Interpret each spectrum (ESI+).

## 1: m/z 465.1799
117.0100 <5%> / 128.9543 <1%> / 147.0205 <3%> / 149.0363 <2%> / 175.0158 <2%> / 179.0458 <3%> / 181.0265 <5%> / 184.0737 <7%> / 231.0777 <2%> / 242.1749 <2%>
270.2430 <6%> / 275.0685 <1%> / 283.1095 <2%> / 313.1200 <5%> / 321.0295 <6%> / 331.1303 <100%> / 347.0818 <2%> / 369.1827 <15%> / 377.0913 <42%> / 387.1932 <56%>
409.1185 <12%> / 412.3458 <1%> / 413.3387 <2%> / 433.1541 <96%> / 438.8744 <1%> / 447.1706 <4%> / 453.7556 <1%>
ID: Precursor loses CH4O to 433.1541, C4H8 to 409.1185. Formula: undetermined. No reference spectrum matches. Retention 16.7 min.

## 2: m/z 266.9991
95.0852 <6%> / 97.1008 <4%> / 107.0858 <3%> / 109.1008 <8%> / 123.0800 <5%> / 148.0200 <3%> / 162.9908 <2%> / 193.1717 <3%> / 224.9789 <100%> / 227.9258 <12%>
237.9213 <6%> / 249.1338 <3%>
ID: Formula: undetermined. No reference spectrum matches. Retention 16.8 min.

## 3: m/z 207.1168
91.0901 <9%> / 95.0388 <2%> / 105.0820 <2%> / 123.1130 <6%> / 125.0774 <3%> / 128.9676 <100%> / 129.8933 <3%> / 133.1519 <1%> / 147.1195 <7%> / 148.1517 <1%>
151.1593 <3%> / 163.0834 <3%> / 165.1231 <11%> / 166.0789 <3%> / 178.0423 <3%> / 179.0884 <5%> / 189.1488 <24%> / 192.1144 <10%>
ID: Composition C16H15+; not identified further. This scan alone may not settle the call. Some main peaks are unassigned, so the spectrum may be mixed. Retention 16.9 min.

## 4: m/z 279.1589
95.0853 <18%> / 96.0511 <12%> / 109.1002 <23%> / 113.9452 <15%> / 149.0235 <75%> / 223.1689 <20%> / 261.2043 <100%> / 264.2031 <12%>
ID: Ion formula probably C16H23O4+. Retention 17.1 min.

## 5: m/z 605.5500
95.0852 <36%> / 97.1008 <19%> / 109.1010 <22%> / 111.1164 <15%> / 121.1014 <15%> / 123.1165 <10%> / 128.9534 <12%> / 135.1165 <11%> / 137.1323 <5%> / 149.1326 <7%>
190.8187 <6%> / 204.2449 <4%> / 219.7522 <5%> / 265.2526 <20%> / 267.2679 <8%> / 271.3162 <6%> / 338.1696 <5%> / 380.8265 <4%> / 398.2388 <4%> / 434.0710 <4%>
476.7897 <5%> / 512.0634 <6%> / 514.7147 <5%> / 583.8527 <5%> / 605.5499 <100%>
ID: Likely formula C39H74O5 ([M+H-H2O]+, ion C39H73O4+). Class: Glycerolipids. (p = 0.88). Retention 17.4 min.
Peak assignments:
- 95.0852 = C7H11+
- 97.1008 = C7H13+
- 109.1010 = C8H13+
- 111.1164 = C8H15+
- 121.1014 = C9H13+
- 123.1165 = C9H15+
- 135.1165 = C10H15+
- 137.1323 = C10H17+
- 149.1326 = C11H17+
- 265.2526 = C18H33O+
- 267.2679 = C18H35O+
- 605.5499 = precursor

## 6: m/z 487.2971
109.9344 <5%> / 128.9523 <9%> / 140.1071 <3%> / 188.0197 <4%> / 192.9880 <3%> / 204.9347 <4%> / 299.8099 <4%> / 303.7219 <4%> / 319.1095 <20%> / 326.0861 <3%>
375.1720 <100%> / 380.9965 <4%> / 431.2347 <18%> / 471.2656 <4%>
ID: [M+H]+ of C29H43O4P; best candidate, uncertain: CC(C)(C)c1cc2c(c(C(C)(C)C)c1)OP(=O)(O)Oc1c(cc(C(C)(C)C)cc1C(C)(C)C)C2. Class: Organic phosphoric acids and derivatives. (p = 0.50). Retention 17.5 min.
Peak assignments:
- 319.1095 = C17H20O4P+ loss of C12H24
- 375.1720 = C21H28O4P+ loss of C8H16
- 431.2347 = C25H36O4P+ loss of C4H8
Chance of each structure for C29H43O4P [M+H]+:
- CC(C)(C)c1cc2c(c(C(C)(C)C)c1)OP(=O)(O)Oc1c(cc(C(C)(C)C)cc1C(C)(C)C)C2 50%
- CC(C)(C)c1ccc2c(C(C)(C)C)c1Cc1c(C(C)(C)C)ccc(c1C(C)(C)C)OP(=O)(O)O2 4%
- COP1(=O)Oc2c(cc(C(C)(C)C)cc2C(C)(C)C)-c2cc(C(C)(C)C)cc(C(C)(C)C)c2O1 4%
- CC(C)(C)c1cc2c(c(C(C)(C)C)c1)Cc1c(cc(C(C)(C)C)cc1C(C)(C)C)OP(=O)(O)O2 4%
- something else 38%

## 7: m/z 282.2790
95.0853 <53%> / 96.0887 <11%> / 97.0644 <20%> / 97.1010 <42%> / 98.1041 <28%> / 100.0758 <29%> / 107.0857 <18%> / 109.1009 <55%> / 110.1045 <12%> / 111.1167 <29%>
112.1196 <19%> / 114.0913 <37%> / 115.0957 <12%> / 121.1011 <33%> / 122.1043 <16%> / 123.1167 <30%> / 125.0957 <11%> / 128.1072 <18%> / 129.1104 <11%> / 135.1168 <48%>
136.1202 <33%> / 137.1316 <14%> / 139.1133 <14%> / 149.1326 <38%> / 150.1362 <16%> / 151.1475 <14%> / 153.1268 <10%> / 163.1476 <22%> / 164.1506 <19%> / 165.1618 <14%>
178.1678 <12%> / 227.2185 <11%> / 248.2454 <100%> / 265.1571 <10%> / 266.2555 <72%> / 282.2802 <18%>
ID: Composition C18H36NO+; not identified further. (p = 0.91). Retention 17.5 min.
Peak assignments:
- 95.0853 = C7H11+ loss of C11H25NO
- 97.0644 = C6H9O+ loss of C12H27N
- 97.1010 = C7H13+ loss of C11H23NO
- 100.0758 = C5H10NO+ loss of C13H26
- 107.0857 = C8H11+ loss of C10H25NO
- 109.1009 = C8H13+ loss of C10H23NO
- 111.1167 = C8H15+ loss of C10H21NO
- 114.0913 = C6H12NO+ loss of C12H24
- 121.1011 = C9H13+ loss of C9H23NO
- 123.1167 = C9H15+ loss of C9H21NO
- 125.0957 = C8H13O+ loss of C10H23N
- 128.1072 = C7H14NO+ loss of C11H22
- 135.1168 = C10H15+ loss of C8H21NO
- 137.1316 = C10H17+ loss of C8H19NO
- 149.1326 = C11H17+ loss of C7H19NO
- 151.1475 = C11H19+ loss of C7H17NO
- 153.1268 = C10H17O+ loss of C8H19N
- 282.2802 = precursor

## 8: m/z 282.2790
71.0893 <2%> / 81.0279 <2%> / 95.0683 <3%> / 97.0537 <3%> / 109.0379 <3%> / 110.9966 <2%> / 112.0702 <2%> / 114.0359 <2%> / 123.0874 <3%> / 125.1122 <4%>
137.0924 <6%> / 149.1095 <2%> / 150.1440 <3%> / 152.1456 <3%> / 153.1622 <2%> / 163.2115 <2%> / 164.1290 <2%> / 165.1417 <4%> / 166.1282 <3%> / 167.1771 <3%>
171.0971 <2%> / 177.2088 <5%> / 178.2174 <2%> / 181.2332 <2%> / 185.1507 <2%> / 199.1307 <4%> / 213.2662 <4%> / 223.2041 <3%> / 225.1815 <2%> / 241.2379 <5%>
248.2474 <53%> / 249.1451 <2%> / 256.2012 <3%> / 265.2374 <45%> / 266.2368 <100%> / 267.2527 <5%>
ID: Ion formula probably C18H36NO+. Some main peaks are unassigned, so the spectrum may be mixed. Retention 17.5 min.

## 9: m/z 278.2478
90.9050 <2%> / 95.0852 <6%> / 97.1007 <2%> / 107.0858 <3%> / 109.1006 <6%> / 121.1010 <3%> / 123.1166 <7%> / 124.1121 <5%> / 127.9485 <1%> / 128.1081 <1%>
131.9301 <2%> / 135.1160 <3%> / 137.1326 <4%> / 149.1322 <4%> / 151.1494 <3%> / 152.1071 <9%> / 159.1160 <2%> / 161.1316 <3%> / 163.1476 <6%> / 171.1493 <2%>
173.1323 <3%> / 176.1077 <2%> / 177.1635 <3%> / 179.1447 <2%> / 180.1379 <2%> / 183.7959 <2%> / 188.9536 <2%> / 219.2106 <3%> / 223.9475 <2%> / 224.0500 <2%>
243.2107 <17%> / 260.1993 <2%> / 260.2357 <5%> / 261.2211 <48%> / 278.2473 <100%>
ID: A weak lead: FA 18:3 amide, C18H31NO, [M+H]+. (p = 0.64). Retention 17.9 min.
Peak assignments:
- 95.0852 = C7H11+ loss of C11H21NO
- 97.1007 = C7H13+ loss of C11H19NO
- 107.0858 = C8H11+ loss of C10H21NO
- 109.1006 = C8H13+ loss of C10H19NO
- 121.1010 = C9H13+ loss of C9H19NO
- 123.1166 = C9H15+ loss of C9H17NO
- 124.1121 = C8H14N+ loss of C10H18O
- 135.1160 = C10H15+ loss of C8H17NO
- 137.1326 = C10H17+ loss of C8H15NO
- 149.1322 = C11H17+ loss of C7H15NO
- 152.1071 = C9H14NO+ loss of C9H18
- 161.1316 = C12H17+ loss of C6H15NO
- 163.1476 = C12H19+ loss of C6H13NO
- 177.1635 = C13H21+ loss of C5H11NO
- 180.1379 = C11H18NO+ loss of C7H14
- 219.2106 = C16H27+ loss of C2H5NO
- 243.2107 = C18H27+ loss of H2O + NH3
- 261.2211 = C18H29O+ loss of NH3
- 278.2473 = precursor

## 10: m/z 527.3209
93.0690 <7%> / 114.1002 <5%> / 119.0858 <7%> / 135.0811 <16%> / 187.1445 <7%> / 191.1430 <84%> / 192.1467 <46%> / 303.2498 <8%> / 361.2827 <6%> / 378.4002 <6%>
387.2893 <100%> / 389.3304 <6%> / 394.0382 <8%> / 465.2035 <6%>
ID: Small ions: 135.0811 C9H11O+, 119.0858 C9H11+. Formula: undetermined. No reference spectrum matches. Retention 17.9 min.

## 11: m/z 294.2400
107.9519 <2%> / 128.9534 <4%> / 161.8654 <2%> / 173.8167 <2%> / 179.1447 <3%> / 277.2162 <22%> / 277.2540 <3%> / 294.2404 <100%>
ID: Ion formula probably C16H33NNaO2+. Another ion of the same compound would help confirm this. Retention 17.9 min.

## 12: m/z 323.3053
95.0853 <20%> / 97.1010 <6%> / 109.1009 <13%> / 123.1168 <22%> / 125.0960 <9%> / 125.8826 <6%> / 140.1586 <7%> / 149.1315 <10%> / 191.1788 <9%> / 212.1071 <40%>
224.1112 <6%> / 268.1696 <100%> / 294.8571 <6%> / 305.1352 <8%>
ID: Ion formula probably C20H39N2O+. This scan alone may not settle the call. Retention 18.2 min.

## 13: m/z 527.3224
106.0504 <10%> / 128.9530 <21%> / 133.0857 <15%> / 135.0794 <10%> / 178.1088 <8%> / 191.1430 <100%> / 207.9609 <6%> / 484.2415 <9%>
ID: Small ions: 133.0857 C6H13O3+, 106.0504 C3H8NO3+. Formula: undetermined. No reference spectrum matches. Retention 18.5 min.

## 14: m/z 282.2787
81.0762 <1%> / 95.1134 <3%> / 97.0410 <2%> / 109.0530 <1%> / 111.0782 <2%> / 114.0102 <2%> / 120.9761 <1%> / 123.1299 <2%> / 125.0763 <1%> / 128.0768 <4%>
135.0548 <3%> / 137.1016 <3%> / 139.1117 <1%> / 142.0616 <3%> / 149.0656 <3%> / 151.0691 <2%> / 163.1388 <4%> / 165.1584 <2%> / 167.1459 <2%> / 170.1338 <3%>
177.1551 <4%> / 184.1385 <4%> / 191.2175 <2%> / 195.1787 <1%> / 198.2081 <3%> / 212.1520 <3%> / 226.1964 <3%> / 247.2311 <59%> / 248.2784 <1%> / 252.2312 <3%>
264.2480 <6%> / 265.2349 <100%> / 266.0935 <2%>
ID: Ion formula probably C18H36NO+. Some main peaks are unassigned, so the spectrum may be mixed. Retention 18.7 min.

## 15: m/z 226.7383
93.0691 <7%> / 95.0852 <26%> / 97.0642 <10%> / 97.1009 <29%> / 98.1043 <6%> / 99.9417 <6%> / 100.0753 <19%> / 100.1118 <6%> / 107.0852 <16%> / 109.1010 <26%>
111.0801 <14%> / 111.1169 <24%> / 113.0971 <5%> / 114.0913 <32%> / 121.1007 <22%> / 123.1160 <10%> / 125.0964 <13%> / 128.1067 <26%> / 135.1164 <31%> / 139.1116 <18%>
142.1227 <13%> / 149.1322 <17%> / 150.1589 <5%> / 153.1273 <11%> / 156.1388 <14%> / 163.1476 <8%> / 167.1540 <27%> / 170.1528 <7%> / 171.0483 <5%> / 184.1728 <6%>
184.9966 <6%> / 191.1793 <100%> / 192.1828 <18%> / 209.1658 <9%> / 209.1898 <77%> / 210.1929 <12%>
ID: Formula: undetermined. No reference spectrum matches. Retention 18.9 min.

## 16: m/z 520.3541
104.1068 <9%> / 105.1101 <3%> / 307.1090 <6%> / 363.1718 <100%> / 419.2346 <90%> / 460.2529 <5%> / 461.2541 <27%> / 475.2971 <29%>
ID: [M+NH4]+ of C30H47O4P; best candidate, uncertain: bis(2,4-ditert-butylphenyl) ethyl phosphate, CCOP(=O)(Oc1ccc(C(C)(C)C)cc1C(C)(C)C)Oc1ccc(C(C)(C)C)cc1C(C)(C)C. (p = 0.62). Retention 19.2 min.
Peak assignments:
- 307.1090 = C16H20O4P+
- 363.1718 = C20H28O4P+ loss of C10H23N
- 419.2346 = C24H36O4P+ loss of C6H15N
- 475.2971 = C28H44O4P+ loss of C2H7N
Chance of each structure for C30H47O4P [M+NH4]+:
- bis(2,4-ditert-butylphenyl) ethyl phosphate, CCOP(=O)(Oc1ccc(C(C)(C)C)cc1C(C)(C)C)Oc1ccc(C(C)(C)C)cc1C(C)(C)C 62%
- something else 38%

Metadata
Organism or sample type: Homo sapiens
Acquired on: LTQ Orbitrap Velos
This injection: method: lipidomics, positive mode; time: 7 hours; material: Calu-3 2B4 cells; treatment: MERS-CoV delta4b mutant infection
Dataset: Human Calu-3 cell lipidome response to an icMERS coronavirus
